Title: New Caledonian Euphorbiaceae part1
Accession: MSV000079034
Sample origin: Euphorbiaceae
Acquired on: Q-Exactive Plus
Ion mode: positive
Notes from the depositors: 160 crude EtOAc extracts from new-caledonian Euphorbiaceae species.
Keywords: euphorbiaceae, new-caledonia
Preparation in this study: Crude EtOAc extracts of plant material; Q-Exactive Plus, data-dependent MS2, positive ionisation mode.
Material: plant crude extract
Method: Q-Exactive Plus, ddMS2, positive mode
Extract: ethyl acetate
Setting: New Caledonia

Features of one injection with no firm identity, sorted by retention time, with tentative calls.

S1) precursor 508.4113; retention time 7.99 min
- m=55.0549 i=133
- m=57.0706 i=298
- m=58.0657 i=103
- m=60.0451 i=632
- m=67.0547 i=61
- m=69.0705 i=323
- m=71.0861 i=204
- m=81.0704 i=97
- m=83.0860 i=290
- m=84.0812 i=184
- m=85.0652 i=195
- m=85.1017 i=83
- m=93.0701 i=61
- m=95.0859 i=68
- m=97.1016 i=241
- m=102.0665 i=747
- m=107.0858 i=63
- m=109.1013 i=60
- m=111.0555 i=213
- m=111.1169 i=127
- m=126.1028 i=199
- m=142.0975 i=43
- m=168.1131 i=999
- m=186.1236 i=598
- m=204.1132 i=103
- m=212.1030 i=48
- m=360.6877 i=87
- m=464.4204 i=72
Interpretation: Low-mass fragments fit 168.1131 C8H14N3O+, 102.0665 C3H8N3O+, 69.0705 C5H9+, 60.0451 C2H6NO+, 57.0706 C4H9+.

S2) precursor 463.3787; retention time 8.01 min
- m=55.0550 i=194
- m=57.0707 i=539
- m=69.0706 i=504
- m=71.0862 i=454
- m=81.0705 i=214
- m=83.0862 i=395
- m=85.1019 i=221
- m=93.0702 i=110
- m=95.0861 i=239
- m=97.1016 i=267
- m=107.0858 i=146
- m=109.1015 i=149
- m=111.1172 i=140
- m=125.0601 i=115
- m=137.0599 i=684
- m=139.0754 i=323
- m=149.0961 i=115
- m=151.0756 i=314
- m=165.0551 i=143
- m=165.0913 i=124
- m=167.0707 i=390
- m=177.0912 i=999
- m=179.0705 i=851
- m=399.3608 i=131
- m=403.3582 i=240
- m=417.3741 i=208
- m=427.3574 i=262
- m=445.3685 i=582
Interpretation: Low-mass fragments fit 97.1016 C7H13+, 95.0861 C7H11+, 83.0862 C6H11+, 71.0862 C5H11+, 69.0706 C5H9+.

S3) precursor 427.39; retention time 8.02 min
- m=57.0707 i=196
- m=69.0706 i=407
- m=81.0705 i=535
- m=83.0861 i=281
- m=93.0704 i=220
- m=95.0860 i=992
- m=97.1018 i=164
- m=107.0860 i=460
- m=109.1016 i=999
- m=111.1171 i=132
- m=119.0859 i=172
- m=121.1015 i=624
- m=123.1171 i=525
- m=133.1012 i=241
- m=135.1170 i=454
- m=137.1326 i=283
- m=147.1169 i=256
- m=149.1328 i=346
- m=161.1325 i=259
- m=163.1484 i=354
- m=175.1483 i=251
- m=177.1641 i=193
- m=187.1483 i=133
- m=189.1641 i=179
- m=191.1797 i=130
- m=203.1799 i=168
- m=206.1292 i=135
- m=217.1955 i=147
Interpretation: Low-mass fragments fit 123.1171 C9H15+, 121.1015 C9H13+, 109.1016 C8H13+, 95.0860 C7H11+, 81.0705 C6H9+.

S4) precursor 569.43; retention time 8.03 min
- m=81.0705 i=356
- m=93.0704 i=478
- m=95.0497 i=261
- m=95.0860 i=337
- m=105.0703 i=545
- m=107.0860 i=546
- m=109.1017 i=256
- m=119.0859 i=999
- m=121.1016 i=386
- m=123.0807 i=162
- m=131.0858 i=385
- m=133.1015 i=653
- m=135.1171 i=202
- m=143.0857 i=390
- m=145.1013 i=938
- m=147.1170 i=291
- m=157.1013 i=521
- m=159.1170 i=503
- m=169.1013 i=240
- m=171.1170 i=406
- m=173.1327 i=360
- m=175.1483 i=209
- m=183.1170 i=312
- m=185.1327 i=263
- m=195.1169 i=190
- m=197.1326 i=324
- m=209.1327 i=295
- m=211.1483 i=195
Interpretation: Low-mass fragments fit 145.1013 C11H13+, 133.1015 C10H13+, 119.0859 C9H11+, 107.0860 C8H11+, 105.0703 C8H9+.

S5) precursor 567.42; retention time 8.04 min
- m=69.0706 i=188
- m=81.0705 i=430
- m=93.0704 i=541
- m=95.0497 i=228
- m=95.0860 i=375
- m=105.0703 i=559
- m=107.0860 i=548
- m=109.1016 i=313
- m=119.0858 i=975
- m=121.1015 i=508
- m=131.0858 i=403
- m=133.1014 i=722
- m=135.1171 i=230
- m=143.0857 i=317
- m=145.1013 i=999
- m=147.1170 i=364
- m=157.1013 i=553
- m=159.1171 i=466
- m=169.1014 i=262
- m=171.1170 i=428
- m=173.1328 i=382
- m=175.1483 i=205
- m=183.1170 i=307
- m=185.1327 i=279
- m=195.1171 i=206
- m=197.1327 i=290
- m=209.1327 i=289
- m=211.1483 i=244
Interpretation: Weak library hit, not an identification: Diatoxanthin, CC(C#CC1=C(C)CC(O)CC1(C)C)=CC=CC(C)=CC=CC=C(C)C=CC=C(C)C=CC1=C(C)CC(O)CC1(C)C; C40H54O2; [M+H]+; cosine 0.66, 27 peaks. Low-mass fragments fit 157.1013 C12H13+, 145.1013 C11H13+, 133.1014 C10H13+, 119.0858 C9H11+, 105.0703 C8H9+.

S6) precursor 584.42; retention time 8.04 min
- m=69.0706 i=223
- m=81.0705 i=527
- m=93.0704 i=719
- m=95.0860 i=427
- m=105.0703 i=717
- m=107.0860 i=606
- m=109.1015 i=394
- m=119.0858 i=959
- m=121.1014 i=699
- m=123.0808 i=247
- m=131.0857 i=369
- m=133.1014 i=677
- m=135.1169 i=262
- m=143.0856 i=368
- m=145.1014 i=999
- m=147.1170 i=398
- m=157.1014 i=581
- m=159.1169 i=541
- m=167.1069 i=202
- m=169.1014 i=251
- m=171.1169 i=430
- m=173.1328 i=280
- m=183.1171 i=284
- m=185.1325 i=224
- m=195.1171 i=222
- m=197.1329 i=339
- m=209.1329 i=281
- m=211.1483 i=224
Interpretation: Low-mass fragments fit 145.1014 C11H13+, 121.1014 C9H13+, 119.0858 C9H11+, 105.0703 C8H9+, 93.0704 C7H9+.

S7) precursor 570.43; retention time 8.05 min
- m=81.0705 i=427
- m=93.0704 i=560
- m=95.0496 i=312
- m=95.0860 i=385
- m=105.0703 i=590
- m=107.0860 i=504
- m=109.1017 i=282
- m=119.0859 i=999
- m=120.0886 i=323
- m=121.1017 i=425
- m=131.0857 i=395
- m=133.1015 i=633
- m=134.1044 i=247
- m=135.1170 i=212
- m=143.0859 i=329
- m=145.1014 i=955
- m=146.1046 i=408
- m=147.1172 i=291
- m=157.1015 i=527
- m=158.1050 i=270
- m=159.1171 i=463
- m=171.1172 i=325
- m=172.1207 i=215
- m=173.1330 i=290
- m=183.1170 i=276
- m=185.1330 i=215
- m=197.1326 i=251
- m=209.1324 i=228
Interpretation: Low-mass fragments fit 145.1014 C11H13+, 133.1015 C10H13+, 119.0859 C9H11+, 105.0703 C8H9+, 93.0704 C7H9+.

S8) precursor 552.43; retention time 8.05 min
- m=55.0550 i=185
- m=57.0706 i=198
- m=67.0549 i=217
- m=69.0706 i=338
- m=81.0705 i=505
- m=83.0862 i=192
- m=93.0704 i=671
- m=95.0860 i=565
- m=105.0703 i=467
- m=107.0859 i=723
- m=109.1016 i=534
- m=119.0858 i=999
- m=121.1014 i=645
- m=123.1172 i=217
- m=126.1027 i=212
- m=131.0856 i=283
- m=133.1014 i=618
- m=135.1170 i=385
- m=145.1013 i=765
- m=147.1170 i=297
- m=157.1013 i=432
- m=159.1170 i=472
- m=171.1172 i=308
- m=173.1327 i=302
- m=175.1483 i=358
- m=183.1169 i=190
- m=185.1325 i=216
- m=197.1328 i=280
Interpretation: Low-mass fragments fit 145.1013 C11H13+, 121.1014 C9H13+, 119.0858 C9H11+, 107.0859 C8H11+, 93.0704 C7H9+.

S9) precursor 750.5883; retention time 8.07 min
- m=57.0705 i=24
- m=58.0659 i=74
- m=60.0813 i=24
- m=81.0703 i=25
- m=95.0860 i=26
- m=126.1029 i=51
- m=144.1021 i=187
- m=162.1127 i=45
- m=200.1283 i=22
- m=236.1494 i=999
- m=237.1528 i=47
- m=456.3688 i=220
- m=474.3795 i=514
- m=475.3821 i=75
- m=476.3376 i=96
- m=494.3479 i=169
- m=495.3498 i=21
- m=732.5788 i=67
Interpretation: Low-mass fragments fit 144.1021 C7H14NO2+, 58.0659 C3H8N+.

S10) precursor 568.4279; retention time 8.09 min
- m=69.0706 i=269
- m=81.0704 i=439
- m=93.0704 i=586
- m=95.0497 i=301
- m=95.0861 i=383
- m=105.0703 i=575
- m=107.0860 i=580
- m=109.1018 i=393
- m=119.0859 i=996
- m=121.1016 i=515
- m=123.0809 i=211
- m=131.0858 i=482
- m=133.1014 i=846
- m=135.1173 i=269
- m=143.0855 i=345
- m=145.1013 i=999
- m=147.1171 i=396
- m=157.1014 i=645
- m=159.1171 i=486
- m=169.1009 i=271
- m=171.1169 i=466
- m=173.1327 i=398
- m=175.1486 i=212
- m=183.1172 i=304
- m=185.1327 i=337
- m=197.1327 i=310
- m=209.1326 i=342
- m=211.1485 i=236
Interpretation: Low-mass fragments fit 157.1014 C12H13+, 145.1013 C11H13+, 133.1014 C10H13+, 119.0859 C9H11+, 93.0704 C7H9+.

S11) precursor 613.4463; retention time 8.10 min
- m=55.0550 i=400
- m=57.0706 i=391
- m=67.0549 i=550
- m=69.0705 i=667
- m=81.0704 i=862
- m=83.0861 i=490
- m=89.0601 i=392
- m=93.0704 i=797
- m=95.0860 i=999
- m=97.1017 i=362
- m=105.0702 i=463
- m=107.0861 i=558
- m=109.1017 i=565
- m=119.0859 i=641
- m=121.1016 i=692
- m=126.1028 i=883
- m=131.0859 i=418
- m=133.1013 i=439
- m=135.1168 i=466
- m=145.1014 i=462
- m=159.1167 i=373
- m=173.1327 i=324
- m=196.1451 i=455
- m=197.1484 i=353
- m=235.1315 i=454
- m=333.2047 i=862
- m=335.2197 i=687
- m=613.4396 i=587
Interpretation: Low-mass fragments fit 121.1016 C9H13+, 95.0860 C7H11+, 93.0704 C7H9+, 81.0704 C6H9+, 69.0705 C5H9+.

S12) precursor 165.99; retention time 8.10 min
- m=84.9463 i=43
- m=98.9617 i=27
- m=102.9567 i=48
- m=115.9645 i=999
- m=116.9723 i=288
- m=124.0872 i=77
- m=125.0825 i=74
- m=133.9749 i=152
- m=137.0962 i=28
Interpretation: Likely inorganic or metal-containing ion.

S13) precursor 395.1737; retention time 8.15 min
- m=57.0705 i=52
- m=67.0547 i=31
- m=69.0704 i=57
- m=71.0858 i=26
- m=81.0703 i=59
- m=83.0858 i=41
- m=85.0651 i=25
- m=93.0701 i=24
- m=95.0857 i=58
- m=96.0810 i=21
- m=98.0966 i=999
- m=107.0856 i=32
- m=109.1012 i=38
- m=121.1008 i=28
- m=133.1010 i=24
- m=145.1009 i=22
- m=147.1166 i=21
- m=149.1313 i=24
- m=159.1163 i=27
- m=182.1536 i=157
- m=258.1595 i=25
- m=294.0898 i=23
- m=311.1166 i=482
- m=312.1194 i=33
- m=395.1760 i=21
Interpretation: Low-mass fragments fit 98.0966 C6H12N+, 95.0857 C7H11+, 81.0703 C6H9+, 69.0704 C5H9+, 57.0705 C4H9+.

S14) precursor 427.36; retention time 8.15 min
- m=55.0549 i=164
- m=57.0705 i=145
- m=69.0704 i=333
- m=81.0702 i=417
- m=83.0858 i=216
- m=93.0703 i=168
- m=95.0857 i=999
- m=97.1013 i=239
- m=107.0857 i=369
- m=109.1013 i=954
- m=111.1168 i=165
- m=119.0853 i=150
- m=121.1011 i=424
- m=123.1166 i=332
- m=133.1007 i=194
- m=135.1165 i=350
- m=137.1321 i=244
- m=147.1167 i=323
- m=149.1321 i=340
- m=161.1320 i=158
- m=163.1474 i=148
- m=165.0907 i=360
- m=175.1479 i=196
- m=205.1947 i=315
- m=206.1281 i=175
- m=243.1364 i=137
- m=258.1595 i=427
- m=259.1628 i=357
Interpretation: Low-mass fragments fit 121.1011 C9H13+, 109.1013 C8H13+, 107.0857 C8H11+, 95.0857 C7H11+, 81.0702 C6H9+.

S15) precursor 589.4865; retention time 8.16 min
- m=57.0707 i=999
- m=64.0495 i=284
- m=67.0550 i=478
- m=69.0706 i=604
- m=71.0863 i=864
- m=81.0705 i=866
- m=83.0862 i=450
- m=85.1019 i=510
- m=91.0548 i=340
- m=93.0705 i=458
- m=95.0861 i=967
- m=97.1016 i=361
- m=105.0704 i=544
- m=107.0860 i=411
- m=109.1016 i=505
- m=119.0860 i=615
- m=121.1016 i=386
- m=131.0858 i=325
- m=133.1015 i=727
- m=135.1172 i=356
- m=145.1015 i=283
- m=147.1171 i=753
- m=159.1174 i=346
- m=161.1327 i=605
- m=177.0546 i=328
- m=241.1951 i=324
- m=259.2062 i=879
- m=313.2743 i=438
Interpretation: Low-mass fragments fit 147.1171 C11H15+, 133.1015 C10H13+, 95.0861 C7H11+, 81.0705 C6H9+, 71.0863 C5H11+.

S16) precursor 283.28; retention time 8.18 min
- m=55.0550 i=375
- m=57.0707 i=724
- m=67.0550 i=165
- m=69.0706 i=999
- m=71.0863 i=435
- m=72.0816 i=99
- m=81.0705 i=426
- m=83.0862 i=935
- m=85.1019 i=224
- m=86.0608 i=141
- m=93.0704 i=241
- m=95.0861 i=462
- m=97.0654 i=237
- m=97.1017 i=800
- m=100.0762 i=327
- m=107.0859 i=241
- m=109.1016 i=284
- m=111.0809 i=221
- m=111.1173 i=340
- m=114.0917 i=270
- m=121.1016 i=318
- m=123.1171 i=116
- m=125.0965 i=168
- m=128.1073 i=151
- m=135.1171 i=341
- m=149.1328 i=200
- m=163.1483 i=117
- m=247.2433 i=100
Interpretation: Low-mass fragments fit 83.0862 C6H11+, 81.0705 C6H9+, 71.0863 C5H11+, 69.0706 C5H9+, 67.0550 C5H7+.

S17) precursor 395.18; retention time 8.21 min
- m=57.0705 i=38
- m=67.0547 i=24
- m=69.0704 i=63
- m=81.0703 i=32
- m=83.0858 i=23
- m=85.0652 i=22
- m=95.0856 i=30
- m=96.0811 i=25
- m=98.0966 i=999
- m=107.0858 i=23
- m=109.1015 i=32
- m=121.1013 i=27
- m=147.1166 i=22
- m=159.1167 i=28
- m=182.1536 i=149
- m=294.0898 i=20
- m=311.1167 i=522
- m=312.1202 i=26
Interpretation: Low-mass fragments fit 98.0966 C6H12N+, 69.0704 C5H9+.

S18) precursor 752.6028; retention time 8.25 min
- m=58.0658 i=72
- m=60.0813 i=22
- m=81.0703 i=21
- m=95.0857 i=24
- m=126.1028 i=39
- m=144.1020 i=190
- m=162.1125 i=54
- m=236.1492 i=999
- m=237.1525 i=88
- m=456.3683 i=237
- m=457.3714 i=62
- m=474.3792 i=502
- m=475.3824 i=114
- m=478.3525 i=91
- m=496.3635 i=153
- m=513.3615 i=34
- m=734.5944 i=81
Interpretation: Low-mass fragments fit 162.1125 C7H16NO3+, 144.1020 C7H14NO2+, 58.0658 C3H8N+.

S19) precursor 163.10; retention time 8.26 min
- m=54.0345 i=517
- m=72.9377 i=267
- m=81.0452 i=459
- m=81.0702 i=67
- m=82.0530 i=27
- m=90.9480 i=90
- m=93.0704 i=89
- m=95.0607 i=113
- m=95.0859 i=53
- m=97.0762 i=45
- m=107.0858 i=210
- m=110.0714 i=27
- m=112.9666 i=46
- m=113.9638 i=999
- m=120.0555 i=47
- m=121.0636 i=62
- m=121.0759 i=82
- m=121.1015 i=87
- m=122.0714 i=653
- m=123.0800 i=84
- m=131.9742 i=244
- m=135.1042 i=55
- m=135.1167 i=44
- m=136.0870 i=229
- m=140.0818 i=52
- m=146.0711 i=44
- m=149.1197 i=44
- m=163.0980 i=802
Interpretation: Low-mass fragments fit 107.0858 C8H11+, 95.0607 C5H7N2+, 93.0704 C7H9+, 81.0452 C4H5N2+, 54.0345 C3H4N+.
